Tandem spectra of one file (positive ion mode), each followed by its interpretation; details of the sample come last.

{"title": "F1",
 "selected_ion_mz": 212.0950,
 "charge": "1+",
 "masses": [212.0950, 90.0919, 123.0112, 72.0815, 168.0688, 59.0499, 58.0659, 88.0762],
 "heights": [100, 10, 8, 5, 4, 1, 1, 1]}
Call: The ion is C7H18NO4S+. Class: Organic sulfonic acids and derivatives. (p = 1.00). Retention 9.3 min. Energy setting: 35.
Ranked candidates for C7H17NO4S [M+H]+: C[N+](C)(CCO)CCCS(=O)(=O)[O-]: 30%; other: 70%
Peaks: m/z 212.0950 C7H18NO4S+ precursor; m/z 168.0688 C5H14NO3S+ loss of C2H4O; m/z 123.0112 C3H7O3S+ loss of C4H11NO; m/z 90.0919 C4H12NO+; m/z 88.0762 C4H10NO+; m/z 72.0815 C4H10N+; m/z 59.0499 C3H7O+; m/z 58.0659 C3H8N+

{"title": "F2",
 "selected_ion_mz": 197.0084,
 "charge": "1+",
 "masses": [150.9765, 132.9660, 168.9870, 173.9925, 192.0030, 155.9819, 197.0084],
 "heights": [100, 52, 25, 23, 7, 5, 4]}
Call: Likely inorganic or metal-containing ion. (p = 0.80). Retention 9.3 min. Energy setting: 35.

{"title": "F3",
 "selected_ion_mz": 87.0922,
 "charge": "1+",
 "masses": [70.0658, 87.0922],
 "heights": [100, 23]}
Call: Likely formula C4H10N2 ([M+H]+, ion C4H11N2+). (p = 0.87). Retention 9.3 min. Energy setting: 35.
Peaks: m/z 87.0922 C4H11N2+ precursor; m/z 70.0658 C4H8N+ loss of NH3

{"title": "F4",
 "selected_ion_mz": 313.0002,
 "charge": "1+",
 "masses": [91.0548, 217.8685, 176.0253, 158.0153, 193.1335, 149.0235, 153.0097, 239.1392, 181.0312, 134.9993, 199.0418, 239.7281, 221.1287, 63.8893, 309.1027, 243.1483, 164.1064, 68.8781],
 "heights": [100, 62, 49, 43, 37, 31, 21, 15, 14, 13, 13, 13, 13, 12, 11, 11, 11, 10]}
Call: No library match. Formula: undetermined. Fragments with one fitting formula: 149.0235 C8H5O3+, 91.0548 C7H7+. Retention 9.4 min. Energy setting: 35.

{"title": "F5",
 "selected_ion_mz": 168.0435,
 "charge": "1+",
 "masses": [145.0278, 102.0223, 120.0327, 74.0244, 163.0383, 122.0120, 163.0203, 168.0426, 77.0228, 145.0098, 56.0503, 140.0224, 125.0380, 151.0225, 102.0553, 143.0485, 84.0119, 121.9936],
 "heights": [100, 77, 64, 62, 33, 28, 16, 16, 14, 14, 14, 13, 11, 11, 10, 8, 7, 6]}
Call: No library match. Formula: undetermined. Mass differences fit HNCO to 125.0380. Fragments with one fitting formula: 102.0553 C4H8NO2+, 74.0244 C2H4NO2+. Retention 9.4 min. Energy setting: 35.

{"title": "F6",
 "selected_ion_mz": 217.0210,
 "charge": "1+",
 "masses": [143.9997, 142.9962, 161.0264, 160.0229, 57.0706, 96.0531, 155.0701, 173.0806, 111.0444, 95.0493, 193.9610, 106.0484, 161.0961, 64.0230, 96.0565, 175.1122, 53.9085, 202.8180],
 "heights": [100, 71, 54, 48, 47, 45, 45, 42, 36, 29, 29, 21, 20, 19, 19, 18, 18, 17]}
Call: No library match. Formula: undetermined. Retention 9.4 min. Energy setting: 35.

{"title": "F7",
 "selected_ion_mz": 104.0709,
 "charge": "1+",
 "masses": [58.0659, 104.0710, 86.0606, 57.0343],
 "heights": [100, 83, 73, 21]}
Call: Tentatively 3-aminoisobutanoic acid, CC(CN)C(=O)O or a related isomer (C4H9NO2, [M+H]+). (p = 0.58). Retention 9.4 min. Energy setting: 35.
Ranked candidates for C4H9NO2 [M+H]+: 3-aminoisobutanoic acid, CC(CN)C(=O)O: 35%; other: 65%
Peaks: m/z 104.0710 C4H10NO2+ precursor; m/z 86.0606 C4H8NO+ loss of H2O; m/z 58.0659 C3H8N+ loss of CH2O2; m/z 57.0343 C3H5O+ loss of CH5NO

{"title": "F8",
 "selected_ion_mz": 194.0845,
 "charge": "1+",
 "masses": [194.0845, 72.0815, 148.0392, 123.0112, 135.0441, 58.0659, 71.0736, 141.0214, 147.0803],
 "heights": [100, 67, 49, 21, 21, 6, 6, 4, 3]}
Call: Tentative composition C7H16NO3S+. (p = 0.77). Retention 9.4 min. Energy setting: 35.
Peaks: m/z 194.0845 C7H16NO3S+ precursor; m/z 123.0112 C3H7O3S+ loss of C4H9N; m/z 72.0815 C4H10N+; m/z 58.0659 C3H8N+

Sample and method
Mass spectrometer: Q Exactive
Material: standard mix of compounds in water
Method: HILIC positive mode DDA
Run type: standard
Run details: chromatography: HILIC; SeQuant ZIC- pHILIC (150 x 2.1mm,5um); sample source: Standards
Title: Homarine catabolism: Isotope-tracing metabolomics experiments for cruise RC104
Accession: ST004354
